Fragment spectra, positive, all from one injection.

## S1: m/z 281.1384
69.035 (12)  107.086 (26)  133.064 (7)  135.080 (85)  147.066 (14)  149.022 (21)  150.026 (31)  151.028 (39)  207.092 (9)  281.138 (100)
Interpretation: Ion C15H21O5+, likely [M+H]+ of C15H20O5; structure open. Retention time: 29 s.
Peak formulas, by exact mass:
- 107.086: C8H11+ loss of C7H10O5
- 133.064: C9H9O+ loss of C6H12O4
- 135.080: C9H11O+ loss of C6H10O4
- 147.066: C6H11O4+ loss of C9H10O
- 281.138: C15H21O5+ precursor

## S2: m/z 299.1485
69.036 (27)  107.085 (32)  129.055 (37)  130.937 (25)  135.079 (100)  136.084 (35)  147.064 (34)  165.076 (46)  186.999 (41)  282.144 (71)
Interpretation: Tentative composition C15H23O6+. This ion alone may not settle the call. Retention time: 29 s.

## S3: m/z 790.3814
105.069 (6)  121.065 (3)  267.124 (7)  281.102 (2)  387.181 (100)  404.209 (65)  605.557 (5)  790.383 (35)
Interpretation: Ion C44H56NO12+, likely [2M+NH4]+ of C22H26O6; structure open. This ion alone may not settle the call. Retention time: 30 s.
Peak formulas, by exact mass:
- 105.069: C8H9+
- 267.124: C14H19O5+
- 387.181: C22H27O6+
- 404.209: C22H30NO6+
- 790.383: C44H56NO12+ precursor

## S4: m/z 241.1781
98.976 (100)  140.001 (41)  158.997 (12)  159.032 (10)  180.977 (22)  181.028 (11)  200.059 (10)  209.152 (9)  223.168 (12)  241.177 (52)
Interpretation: Neutral losses: H2O to 223.168. Formula: undetermined. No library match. Retention time: 31 s.

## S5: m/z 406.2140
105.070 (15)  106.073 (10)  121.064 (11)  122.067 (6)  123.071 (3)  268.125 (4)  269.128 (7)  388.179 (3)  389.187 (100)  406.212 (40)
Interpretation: Tentative composition C22H30NO6+. What was isolated is the M+2 isotope of that ion. Retention time: 31 s.

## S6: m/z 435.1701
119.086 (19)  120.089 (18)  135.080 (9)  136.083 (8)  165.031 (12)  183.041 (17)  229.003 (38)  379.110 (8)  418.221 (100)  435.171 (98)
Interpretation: Tentative composition C19H33O7P2+. Retention time: 32 s.

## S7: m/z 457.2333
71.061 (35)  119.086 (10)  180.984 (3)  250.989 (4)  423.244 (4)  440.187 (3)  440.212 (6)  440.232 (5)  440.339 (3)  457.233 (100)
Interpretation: Neutral losses: H2S to 423.244. Fragments with one fitting formula: 119.086 C9H11+, 71.061 C3H7N2+. Formula: undetermined. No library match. Retention time: 32 s.

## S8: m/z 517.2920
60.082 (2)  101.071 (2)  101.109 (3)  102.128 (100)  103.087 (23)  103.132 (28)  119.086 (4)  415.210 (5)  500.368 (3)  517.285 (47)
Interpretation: Fragments with one fitting formula: 103.087 C4H11N2O+, 102.128 C6H16N+. Formula: undetermined. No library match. Retention time: 34 s.

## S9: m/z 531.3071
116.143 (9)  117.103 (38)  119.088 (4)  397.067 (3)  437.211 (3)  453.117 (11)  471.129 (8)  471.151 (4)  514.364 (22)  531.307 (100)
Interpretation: Fragments with one fitting formula: 117.103 C5H13N2O+, 116.143 C7H18N+. Formula: undetermined. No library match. Retention time: 34 s.

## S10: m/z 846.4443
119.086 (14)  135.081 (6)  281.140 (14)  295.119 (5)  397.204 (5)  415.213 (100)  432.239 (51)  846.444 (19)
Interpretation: Fragments with one fitting formula: 135.081 C9H11O+, 119.086 C9H11+. Formula: undetermined. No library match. Retention time: 35 s.

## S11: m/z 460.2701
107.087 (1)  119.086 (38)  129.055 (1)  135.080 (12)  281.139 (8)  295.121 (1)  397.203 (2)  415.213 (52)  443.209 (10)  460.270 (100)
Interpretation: Tentative composition C26H38NO6+. Retention time: 36 s.
Peak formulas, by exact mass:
- 119.086: C9H11+
- 135.080: C9H11O+
- 281.139: C15H21O5+ loss of C11H17NO
- 415.213: C24H31O6+ loss of C2H7N
- 460.270: C26H38NO6+ precursor

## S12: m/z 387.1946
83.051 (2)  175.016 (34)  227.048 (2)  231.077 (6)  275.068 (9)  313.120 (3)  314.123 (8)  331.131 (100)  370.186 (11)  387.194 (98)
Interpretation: Neutral losses: C4H8 to 331.131. Ranked ion formulas (unconfirmed): C19H32O6P+ 0.10. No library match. Retention time: 43 s.

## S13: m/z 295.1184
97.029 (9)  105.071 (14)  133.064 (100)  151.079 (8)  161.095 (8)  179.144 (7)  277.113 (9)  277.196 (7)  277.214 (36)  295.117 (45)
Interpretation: Neutral losses: C6H10O5 to 133.064. Fragments with one fitting formula: 105.071 C8H9+, 97.029 C5H5O2+. Formula: undetermined. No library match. Retention time: 46 s.

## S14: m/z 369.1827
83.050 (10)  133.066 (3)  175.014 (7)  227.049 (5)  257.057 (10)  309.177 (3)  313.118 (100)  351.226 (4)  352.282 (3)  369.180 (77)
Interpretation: Tentative composition C21H25N2O4+. Retention time: 46 s.
Peak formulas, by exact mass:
- 83.050: C5H7O+
- 257.057: C13H9N2O4+ loss of C8H16
- 313.118: C17H17N2O4+ loss of C4H8
- 369.180: C21H25N2O4+ precursor

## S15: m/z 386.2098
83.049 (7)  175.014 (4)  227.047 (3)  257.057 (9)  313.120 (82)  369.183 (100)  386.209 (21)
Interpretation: Tentative composition C19H33NO5P+. Retention time: 46 s.
Peak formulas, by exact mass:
- 83.049: C5H7O+
- 257.057: C11H14O5P+ loss of C8H19N
- 313.120: C15H22O5P+ loss of C4H11N
- 369.183: C19H30O5P+ loss of NH3
- 386.209: C19H33NO5P+ precursor

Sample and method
Study design: Macrophages from wild type and RAGE knockout mice were left untreated or exposed to BSA control, palmitate plus oleate, or conditioned media from adipocytes treated with BSA or palmitate plus oleate. The study examines how fatty acids and genotype affect macrophage lipid levels, with 4 replicates per group.
Method: QTOF positive mode
Run type: pooled QC
Data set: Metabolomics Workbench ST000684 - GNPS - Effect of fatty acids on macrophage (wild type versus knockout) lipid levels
